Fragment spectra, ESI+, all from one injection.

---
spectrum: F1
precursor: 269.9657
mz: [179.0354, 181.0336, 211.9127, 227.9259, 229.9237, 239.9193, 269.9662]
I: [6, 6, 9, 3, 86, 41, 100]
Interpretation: Likely inorganic or metal-containing ion. Confidence 0.80. Retention 762 s.

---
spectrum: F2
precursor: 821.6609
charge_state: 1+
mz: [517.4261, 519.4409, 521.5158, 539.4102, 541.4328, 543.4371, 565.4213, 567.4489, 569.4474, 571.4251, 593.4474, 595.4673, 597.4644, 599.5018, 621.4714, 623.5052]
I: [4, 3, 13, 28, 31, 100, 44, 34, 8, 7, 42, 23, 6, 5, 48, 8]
assignment: [null, null, null, "C35H55O4+", null, "C33H60NaO4+", "C35H58NaO4+", null, null, null, null, "C37H64NaO4+", null, null, null, "C41H67O4+ (C10H23NaO2 lost)"]
Interpretation: Likely formula C51H90O6 ([M+Na]+, ion C51H90NaO6+). Likely class: Glycerolipids. Confidence 0.76. Retention 1575 s.

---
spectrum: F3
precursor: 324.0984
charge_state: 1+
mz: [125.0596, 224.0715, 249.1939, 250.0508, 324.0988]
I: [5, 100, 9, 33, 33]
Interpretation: Low-mass fragments fit 125.0596 C7H9O2+. Candidate ion formulas, none certain: C12H19N3NaO4S+ 0.13. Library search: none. Retention 163 s.

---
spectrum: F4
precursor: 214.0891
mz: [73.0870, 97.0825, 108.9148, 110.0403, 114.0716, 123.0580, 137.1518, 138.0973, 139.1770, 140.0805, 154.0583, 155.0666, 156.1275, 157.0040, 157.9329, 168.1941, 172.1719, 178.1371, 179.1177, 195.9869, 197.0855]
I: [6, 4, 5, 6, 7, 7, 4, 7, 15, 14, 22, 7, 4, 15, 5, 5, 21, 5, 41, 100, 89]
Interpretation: Ion formula probably C10H16NO2S+. Much of the strong signal is not assigned to this ion. Retention 1927 s.

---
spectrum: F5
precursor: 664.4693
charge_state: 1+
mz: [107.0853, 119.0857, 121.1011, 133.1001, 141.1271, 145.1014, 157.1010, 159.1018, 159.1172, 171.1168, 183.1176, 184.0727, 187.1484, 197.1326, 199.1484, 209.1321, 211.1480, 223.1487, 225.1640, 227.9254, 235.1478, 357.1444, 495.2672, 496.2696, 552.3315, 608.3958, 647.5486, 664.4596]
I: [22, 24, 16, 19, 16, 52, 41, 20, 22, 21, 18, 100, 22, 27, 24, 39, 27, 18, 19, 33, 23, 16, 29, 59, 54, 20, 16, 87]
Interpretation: Low-mass fragments fit 171.1168 C13H15+, 159.1172 C12H15+, 159.1018 C8H15O3+, 157.1010 C12H13+, 145.1014 C11H13+, 141.1271 C9H17O+, 121.1011 C9H13+, 119.0857 C9H11+, 107.0853 C8H11+. No confident formula. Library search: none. Retention 634 s.

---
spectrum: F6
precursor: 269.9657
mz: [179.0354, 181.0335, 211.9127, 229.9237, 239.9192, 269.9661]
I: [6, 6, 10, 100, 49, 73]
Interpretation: Likely inorganic or metal-containing ion. Confidence 0.80. Retention 793 s.

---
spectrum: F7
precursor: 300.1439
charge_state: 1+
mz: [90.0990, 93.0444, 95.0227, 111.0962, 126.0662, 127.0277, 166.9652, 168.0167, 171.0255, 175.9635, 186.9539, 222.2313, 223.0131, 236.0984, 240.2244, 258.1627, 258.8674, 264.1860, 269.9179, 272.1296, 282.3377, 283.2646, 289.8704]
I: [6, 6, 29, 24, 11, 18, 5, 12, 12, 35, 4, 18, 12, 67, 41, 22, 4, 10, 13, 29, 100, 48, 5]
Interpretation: Low-mass fragments fit 126.0662 C5H8N3O+, 93.0444 C5H5N2+. No confident formula. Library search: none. Retention 1494 s.

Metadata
Source: Homo sapiens
Mass spectrometer: LTQ Velos ETD
Sample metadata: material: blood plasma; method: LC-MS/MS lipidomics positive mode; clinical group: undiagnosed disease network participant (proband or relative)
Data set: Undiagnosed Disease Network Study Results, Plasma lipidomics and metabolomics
